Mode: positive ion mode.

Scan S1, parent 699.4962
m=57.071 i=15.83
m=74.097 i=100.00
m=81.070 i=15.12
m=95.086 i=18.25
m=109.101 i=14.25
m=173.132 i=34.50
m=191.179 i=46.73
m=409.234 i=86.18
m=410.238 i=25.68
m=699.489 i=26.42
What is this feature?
Fragments with one fitting formula: 109.101 C8H13+, 95.086 C7H11+, 81.070 C6H9+. Elutes at 11.8 min.

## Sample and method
Source given for the study: environmental samples
Instrument: Q Exactive HF
Preparation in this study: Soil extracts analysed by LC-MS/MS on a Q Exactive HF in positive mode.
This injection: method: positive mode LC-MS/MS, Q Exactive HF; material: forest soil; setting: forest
Dataset: Tuebingen Forest Soil Meta-Metabolome
Accession: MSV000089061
